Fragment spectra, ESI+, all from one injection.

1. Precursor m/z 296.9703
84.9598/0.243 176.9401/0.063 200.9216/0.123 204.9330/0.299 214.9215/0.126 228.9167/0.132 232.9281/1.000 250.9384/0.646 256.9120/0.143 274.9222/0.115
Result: Reads as inorganic or metal-containing ion. It comes off at 36 s.

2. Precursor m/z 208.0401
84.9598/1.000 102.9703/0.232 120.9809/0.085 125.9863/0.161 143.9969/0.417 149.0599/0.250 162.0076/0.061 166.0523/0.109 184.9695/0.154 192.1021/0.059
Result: Likely calcium adduct ion: CaC7H10N3O2+. This scan alone may not settle the call. It comes off at 51 s.

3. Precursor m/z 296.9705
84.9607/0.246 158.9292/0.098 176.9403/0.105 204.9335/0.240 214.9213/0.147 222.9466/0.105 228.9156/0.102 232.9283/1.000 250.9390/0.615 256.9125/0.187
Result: Reads as inorganic or metal-containing ion. It comes off at 78 s.

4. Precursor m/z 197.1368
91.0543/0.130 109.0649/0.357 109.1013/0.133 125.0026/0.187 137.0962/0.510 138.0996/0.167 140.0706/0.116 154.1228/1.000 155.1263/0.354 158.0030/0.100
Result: Composition C11H18NO2+; not identified further. What was isolated is the M+1 isotope of that ion. It comes off at 141 s.

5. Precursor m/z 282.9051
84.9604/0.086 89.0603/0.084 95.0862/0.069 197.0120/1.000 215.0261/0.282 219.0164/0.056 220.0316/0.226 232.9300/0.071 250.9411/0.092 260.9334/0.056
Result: Unassigned. It comes off at 150 s.

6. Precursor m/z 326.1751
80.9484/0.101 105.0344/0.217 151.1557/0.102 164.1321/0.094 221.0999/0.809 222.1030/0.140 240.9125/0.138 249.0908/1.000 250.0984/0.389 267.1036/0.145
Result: Ranked ion formulas (unconfirmed): C12H28N3O5S+ (68% of fragment height). It comes off at 156 s.

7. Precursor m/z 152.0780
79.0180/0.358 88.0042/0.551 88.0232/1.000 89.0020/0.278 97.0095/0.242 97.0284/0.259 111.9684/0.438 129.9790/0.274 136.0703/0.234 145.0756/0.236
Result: Unknown. It comes off at 172 s.

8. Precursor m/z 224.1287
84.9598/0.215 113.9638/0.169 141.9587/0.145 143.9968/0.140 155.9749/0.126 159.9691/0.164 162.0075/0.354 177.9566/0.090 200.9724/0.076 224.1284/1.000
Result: Tentative composition C12H18NO3+. This spectrum alone may not be enough to confirm it. Much of the strong signal is not assigned to this ion. It comes off at 179 s.

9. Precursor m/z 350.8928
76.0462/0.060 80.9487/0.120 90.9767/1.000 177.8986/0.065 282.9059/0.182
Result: Reads as inorganic or metal-containing ion. It comes off at 245 s.

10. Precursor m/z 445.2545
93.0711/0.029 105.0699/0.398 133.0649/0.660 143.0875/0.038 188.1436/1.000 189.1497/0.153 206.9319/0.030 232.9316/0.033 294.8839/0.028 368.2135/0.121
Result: Ranked ion formulas (unconfirmed): C21H37N2O8+ (69% of fragment height). It comes off at 270 s.

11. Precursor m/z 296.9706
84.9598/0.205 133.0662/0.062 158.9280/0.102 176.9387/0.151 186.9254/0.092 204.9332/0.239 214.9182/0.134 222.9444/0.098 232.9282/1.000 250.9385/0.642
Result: Reads as inorganic or metal-containing ion. It comes off at 279 s.

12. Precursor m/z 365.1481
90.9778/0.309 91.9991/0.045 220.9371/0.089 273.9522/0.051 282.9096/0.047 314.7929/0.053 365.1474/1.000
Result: Composition C19H22N2NaO4+; not identified further. Another ion of the same compound would help confirm this. It comes off at 285 s.

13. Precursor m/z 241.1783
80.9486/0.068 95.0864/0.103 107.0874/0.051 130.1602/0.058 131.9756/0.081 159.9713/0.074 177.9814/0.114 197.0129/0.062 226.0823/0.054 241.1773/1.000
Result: Tentative composition C12H26NaO3+. It comes off at 296 s.

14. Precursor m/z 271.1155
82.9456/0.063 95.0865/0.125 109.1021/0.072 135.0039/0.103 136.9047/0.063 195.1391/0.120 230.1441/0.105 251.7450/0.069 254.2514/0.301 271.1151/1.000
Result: No annotation. It comes off at 299 s.

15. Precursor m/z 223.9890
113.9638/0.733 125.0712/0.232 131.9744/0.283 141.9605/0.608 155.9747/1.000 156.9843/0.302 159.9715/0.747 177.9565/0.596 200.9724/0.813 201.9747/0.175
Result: Reads as inorganic or metal-containing ion. It comes off at 304 s.

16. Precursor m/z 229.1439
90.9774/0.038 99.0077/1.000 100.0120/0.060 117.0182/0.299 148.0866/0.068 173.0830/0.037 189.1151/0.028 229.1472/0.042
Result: Tentative composition C12H21O4+. May be an in-source fragment. It comes off at 307 s.
Assigned peaks: m/z 117.0182 C4H5O4+ (loss of C8H16); m/z 99.0077 C4H3O3+ (loss of C8H18O)

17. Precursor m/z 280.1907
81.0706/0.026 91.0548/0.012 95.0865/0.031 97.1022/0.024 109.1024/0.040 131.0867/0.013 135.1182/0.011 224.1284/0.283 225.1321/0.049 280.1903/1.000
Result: Ion C16H26NO3+, likely [M+H]+ of C16H25NO3; structure open. It comes off at 311 s.
Assigned peaks: m/z 280.1903 C16H26NO3+ (precursor); m/z 224.1284 C12H18NO3+ (loss of C4H8); m/z 97.1022 C7H13+ (loss of C9H13NO3); m/z 95.0865 C7H11+ (loss of C9H15NO3); m/z 91.0548 C7H7+ (loss of C9H19NO3); m/z 81.0706 C6H9+ (loss of C10H17NO3)

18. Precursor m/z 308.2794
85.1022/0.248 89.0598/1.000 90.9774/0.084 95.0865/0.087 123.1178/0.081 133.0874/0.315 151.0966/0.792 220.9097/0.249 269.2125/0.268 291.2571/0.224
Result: Tentative composition C16H38NO4+. Another ion of the same compound would help confirm this. It comes off at 313 s.
Assigned peaks: m/z 151.0966 C6H15O4+ (loss of C10H23N); m/z 123.1178 C9H15+ (loss of C7H23NO4); m/z 95.0865 C7H11+; m/z 85.1022 C6H13+

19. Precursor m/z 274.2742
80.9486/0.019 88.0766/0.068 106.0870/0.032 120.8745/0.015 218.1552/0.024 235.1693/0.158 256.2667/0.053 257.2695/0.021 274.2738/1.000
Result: Composition C16H36NO2+; not identified further. It comes off at 316 s.

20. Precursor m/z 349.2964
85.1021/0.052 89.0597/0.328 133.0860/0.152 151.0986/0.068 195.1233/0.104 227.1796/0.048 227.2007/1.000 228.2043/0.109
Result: Tentative composition C19H41O5+. Much of the strong signal is not assigned to this ion. It comes off at 322 s.

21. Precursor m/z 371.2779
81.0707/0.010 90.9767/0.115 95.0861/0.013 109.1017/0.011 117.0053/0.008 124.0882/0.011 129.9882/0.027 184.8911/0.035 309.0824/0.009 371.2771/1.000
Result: Tentative composition C19H40NaO5+. Another ion of the same compound would help confirm this. It comes off at 322 s.

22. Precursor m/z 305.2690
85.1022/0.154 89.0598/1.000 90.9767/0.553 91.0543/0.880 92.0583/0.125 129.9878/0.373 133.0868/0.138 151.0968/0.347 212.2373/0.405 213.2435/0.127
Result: Tentatively 2-[2-(2-undecoxyethoxy)ethoxy]ethanol, CCCCCCCCCCCOCCOCCOCCO or a related isomer (C17H36O4, [M+H]+). It comes off at 323 s.
Structure candidates for C17H36O4 [M+H]+, most likely first: 2-[2-(2-undecoxyethoxy)ethoxy]ethanol, CCCCCCCCCCCOCCOCCOCCO: 61%; other: 39%
Assigned peaks: m/z 151.0968 C6H15O4+ (loss of C11H22); m/z 91.0543 C7H7+; m/z 85.1022 C6H13+

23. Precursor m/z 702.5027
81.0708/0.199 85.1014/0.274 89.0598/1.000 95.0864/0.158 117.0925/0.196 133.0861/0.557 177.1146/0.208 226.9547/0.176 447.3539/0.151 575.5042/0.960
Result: Tentative composition C38H73NO8P+. This scan alone may not settle the call. It comes off at 328 s.
Assigned peaks: m/z 575.5042 C37H67O4+ (loss of CH6NO4P); m/z 95.0864 C7H11+; m/z 85.1014 C6H13+; m/z 81.0708 C6H9+

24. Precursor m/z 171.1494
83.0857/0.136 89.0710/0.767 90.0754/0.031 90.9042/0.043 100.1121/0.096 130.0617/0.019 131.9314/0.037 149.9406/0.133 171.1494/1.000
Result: Ion C9H19N2O+, likely [M+H]+ of C9H18N2O; structure open. It comes off at 328 s.
Structure candidates for C9H18N2O [M+H]+, most likely first: 1-Cyclohexyl-3-ethylurea, CCNC(=O)NC1CCCCC1: 12%; other: 88%
Assigned peaks: m/z 171.1494 C9H19N2O+ (precursor); m/z 100.1121 C6H14N+ (loss of C3H5NO); m/z 89.0710 C3H9N2O+ (loss of C6H10); m/z 83.0857 C6H11+ (loss of C3H8N2O)

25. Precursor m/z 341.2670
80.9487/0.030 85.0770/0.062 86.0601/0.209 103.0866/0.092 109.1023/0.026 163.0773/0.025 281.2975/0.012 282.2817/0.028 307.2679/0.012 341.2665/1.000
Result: Unassigned. It comes off at 329 s.

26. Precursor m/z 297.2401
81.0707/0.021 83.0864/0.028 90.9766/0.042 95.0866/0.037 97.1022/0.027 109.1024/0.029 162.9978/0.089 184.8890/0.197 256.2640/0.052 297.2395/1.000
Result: Unknown. It comes off at 331 s.

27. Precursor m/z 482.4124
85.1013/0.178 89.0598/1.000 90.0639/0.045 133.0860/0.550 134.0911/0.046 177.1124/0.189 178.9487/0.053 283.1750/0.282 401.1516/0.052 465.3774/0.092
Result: Not annotated. It comes off at 335 s.

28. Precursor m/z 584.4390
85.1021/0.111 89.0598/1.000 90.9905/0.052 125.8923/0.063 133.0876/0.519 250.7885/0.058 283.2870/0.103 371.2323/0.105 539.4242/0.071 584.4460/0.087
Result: Tentative composition C29H62NO10+. It comes off at 337 s.
Structure candidates for C29H58O10 [M+NH4]+, most likely first: CCCCCCCCCCCCC(=O)OCCOCCOCCOCCOCCOCCOCCOCCO (in silico): 16%; other: 84%
Assigned peaks: m/z 89.0598 C4H9O2+; m/z 85.1021 C6H13+

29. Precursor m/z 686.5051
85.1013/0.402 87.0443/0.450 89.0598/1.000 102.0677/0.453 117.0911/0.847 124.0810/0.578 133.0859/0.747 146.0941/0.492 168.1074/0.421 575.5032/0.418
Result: Not annotated. It comes off at 338 s.

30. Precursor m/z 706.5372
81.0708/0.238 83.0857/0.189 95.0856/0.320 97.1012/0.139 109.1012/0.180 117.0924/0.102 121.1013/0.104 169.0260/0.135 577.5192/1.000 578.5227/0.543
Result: Ranked ion formulas (unconfirmed): C38H77NO8P+ (89% of fragment height). The first would be C38H76NO8P as [M+H]+. If C38H77NO8P+: assigned ions: 577.5192 C37H69O4+, 169.0260 C4H10O5P+, 121.1013 C9H13+, 109.1012 C8H13+, 97.1012 C7H13+, 95.0856 C7H11+, 83.0857 C6H11+, 81.0708 C6H9+. It comes off at 338 s.

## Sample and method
Organism: Zea mays
Mass spectrometer: Q-Exactive
Preparation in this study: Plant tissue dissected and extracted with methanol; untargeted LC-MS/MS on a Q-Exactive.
Treatment: untreated control
Extract: methanol
Material: corn plant tissue
Study: Corn-Bacillus Interaction V
Accession: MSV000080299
